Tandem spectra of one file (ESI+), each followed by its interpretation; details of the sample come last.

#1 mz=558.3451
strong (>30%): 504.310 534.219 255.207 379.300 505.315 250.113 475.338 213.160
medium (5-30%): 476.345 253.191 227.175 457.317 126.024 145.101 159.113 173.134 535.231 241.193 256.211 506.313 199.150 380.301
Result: Composition C29H52NO7S+; not identified further. This scan alone may not settle the call. Retention time: 295 s.

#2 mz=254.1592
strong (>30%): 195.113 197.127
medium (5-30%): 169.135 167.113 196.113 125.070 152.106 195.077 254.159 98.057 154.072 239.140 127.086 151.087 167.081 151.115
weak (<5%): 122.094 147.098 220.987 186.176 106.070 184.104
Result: Tentatively Verpacamide A, NC(N)=NCCCC1NC(=O)C2CCCN2C1=O or a related isomer (C11H19N5O2, [M+H]+). Class: Carboxylic acids and derivatives. This scan alone may not settle the call. Retention time: 32 s.
Peak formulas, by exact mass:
254.159 C11H20N5O2+ precursor
197.127 C10H17N2O2+
195.113 C10H15N2O2+
167.081 C8H11N2O2+
154.072 C5H8N5O+
152.106 C9H14NO+
151.087 C8H11N2O+
127.086 C6H11N2O+
125.070 C6H9N2O+
Ranked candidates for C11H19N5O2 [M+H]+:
Verpacamide A, NC(N)=NCCCC1NC(=O)C2CCCN2C1=O, p=0.58
none of these, p=0.42

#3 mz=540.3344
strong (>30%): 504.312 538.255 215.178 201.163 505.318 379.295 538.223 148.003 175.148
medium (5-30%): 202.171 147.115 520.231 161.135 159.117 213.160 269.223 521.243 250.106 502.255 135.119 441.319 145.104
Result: Tentative composition C29H50NO6S+. This scan alone may not settle the call. Retention time: 317 s.
Peak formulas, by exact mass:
505.318 C29H47NO4S+•
504.312 C29H46NO4S+
441.319 C25H45O6+
250.106 C13H16NO4+
215.178 C16H23+
202.171 C15H22+•
201.163 C15H21+
175.148 C13H19+
161.135 C9H21S+
159.117 C12H15+
145.104 C8H17S+
Ranked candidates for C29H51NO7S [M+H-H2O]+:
CC(CCCC(C)C1CCC2C3C(O)CC4CC(O)CCC4(C)C3CC(O)C12C)C(=O)NCCS(=O)(=O)O, p=0.24
none of these, p=0.76

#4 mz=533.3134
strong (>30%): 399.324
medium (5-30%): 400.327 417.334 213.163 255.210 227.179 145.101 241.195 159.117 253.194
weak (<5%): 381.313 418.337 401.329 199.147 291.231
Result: Composition C27H49O8S+; not identified further. Much of the strong signal is not assigned to this ion. Retention time: 289 s.

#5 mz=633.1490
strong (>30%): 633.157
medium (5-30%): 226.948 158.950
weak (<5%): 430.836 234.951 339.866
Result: Reads as siloxane background ion. This scan alone may not settle the call. Retention time: 489 s.

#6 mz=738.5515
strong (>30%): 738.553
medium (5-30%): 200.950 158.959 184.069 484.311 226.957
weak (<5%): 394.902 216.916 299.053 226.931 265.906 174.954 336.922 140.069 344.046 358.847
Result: Tentative composition C40H77NNaO9+. This ion alone may not settle the call. Retention time: 510 s.

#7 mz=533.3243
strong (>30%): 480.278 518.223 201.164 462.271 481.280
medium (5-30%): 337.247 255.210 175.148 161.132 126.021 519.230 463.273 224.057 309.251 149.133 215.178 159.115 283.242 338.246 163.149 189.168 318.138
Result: Tentatively CC(CC(O)C(=O)NCCS(=O)(=O)O)C1CCC2C3C(O)CC4CC(O)CCC4(C)C3CCC12C (C26H45NO7S, [M+NH4]+). Class: Steroids and steroid derivatives. Retention time: 257 s.
Peak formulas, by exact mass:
480.278 C26H42NO5S+
338.246 C23H32NO+
337.247 C19H33N2O3+
318.138 C14H24NO5S+
283.242 C21H31+
255.210 C19H27+
224.057 C7H14NO5S+
215.178 C16H23+
201.164 C15H21+
175.148 C13H19+
161.132 C12H17+
149.133 C11H17+
126.021 C2H8NO3S+
Ranked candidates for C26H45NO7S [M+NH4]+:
CC(CC(O)C(=O)NCCS(=O)(=O)O)C1CCC2C3C(O)CC4CC(O)CCC4(C)C3CCC12C, p=0.57
CC(O)(CCC(=O)NCCS(=O)(=O)O)C1CCC2C3C(O)CC4CC(O)CCC4(C)C3CCC21C (in silico), p=0.03
none of these, p=0.40

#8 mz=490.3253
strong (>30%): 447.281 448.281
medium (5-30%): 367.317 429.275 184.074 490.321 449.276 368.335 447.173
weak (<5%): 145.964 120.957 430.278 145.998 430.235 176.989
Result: Probably LPE O-18:0, C23H50NO6P, as [M+Na]+. Retention time: 390 s.
Peak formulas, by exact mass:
490.321 C23H50NNaO6P+ precursor
448.281 C20H44NNaO6P+
447.281 C21H45NaO6P+
429.275 C21H43NaO5P+
367.317 C21H44NaO3+

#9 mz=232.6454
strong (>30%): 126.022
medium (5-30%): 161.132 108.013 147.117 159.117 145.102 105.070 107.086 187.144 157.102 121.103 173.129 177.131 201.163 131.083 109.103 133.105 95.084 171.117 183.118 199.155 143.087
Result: Not annotated. Retention time: 265 s.

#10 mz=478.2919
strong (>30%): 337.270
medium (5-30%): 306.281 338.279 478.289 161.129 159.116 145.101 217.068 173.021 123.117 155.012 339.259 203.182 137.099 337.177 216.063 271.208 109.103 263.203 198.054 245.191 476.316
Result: Composition C23H45NO7P+; not identified further. This scan alone may not settle the call. Retention time: 343 s.

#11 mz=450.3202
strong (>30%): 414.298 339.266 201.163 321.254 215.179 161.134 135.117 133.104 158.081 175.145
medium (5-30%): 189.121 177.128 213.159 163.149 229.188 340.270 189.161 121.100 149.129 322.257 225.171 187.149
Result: [M+H]+ of C26H43NO5, probably Glycoursodeoxycholic acid, CC(CCC(=O)NCC(=O)O)C1CCC2C3C(O)CC4CC(O)CCC4(C)C3CCC12C. Retention time: 302 s.
Peak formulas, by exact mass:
414.298 C26H40NO3+
339.266 C24H35O+
215.179 C16H23+
201.163 C15H21+
177.128 C12H17O+
158.081 C7H12NO3+
135.117 C10H15+
121.100 C9H13+
Ranked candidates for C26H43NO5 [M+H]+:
Glycoursodeoxycholic acid, CC(CCC(=O)NCC(=O)O)C1CCC2C3C(O)CC4CC(O)CCC4(C)C3CCC12C, p=0.81
glycodeoxycholic acid, CC(CCC(=O)NCC(=O)O)C1CCC2C3CCC4CC(O)CCC4(C)C3CC(O)C12C, p=0.03
none of these, p=0.16

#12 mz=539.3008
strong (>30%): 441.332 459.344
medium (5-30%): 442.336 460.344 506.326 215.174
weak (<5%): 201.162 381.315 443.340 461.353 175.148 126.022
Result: C27H48NaO7S+; most likely C27H48O7S as [M+Na]+. No structure assigned. Class: Steroids and steroid derivatives. Retention time: 327 s.
Peak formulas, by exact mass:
459.344 C27H48NaO4+
441.332 C27H46NaO3+

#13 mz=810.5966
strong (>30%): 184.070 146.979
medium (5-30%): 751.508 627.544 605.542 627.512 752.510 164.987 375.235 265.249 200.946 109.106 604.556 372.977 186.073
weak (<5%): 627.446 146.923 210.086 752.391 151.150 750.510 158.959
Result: Composition C46H85NO8P+; not identified further. Retention time: 441 s.

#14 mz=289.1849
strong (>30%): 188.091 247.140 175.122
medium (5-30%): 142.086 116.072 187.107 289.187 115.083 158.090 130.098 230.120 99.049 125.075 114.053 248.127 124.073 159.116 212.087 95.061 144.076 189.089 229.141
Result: Precursor loses C3H6 to 247.140. Small ions: 144.076 C5H10N3O2+. Retention time: 94 s.

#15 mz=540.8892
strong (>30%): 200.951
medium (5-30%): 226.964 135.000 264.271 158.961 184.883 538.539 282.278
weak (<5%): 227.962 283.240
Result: Reads as inorganic or metal-containing ion. Retention time: 515 s.

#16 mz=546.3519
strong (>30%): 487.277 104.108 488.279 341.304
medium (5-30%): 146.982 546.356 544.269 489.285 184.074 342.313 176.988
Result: A weak lead: LPC 18:0, C26H54NO7P, [M+Na]+. Retention time: 386 s.
Peak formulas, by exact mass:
546.356 C26H54NNaO7P+ precursor
487.277 C23H45NaO7P+
341.304 C21H41O3+
146.982 C2H5NaO4P+
104.108 C5H14NO+

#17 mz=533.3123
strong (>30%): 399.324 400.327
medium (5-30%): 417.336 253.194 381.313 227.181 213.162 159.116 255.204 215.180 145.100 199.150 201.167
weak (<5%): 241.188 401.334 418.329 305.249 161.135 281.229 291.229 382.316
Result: Composition C27H49O8S+; not identified further. Much of the strong signal is not assigned to this ion. Retention time: 286 s.

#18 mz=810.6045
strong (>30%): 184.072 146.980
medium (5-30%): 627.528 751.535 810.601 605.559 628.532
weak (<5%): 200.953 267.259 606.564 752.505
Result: C46H85NO8P+; most likely C46H84NO8P as [M+H]+. No structure assigned. Class: Glycerophospholipids. This scan alone may not settle the call. Retention time: 471 s.
Peak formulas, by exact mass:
605.559 C36H78O4P+
184.072 C5H15NO4P+

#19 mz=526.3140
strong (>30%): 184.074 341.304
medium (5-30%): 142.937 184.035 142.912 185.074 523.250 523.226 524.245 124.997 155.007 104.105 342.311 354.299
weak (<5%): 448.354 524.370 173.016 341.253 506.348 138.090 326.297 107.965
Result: A weak lead: LPS 18:0, C24H48NO9P, [M+H]+. This scan alone may not settle the call. Retention time: 398 s.
Peak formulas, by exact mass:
354.299 C21H40NO3+
341.304 C21H41O3+
184.074 C5H15NO4P+

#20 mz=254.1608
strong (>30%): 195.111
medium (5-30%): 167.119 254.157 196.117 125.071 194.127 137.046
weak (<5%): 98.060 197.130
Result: Tentatively Verpacamide A, NC(N)=NCCCC1NC(=O)C2CCCN2C1=O or a related isomer (C11H19N5O2, [M+H]+). Class: Carboxylic acids and derivatives. Retention time: 26 s.
Peak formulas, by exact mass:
195.111 C8H13N5O+•
194.127 C10H16N3O+
167.119 C9H15N2O+
137.046 C5H5N4O+
125.071 C6H9N2O+
Ranked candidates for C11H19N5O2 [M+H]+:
Verpacamide A, NC(N)=NCCCC1NC(=O)C2CCCN2C1=O, p=0.58
none of these, p=0.42

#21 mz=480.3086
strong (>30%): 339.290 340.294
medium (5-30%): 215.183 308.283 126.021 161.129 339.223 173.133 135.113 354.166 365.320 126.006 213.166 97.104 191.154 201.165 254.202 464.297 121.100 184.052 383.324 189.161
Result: Composition C23H47NO7P+; not identified further. Class: Glycerophospholipids. This scan alone may not settle the call. Retention time: 355 s.
Peak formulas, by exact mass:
354.166 C14H29NO7P+
339.290 C21H39O3+
201.165 C15H21+
173.133 C13H17+
121.100 C9H13+

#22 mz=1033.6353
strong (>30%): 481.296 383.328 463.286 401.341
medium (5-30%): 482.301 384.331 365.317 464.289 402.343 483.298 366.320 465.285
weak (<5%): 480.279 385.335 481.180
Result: Tentative composition C54H97O14S2+. Retention time: 327 s.
Peak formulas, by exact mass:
401.341 C27H45O2+
383.328 C27H43O+

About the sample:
Source given for the study: animalia
MS platform: maXis
Preparation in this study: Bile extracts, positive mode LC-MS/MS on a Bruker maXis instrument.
Method: positive mode LC-MS/MS, maXis
Material: bile
Title: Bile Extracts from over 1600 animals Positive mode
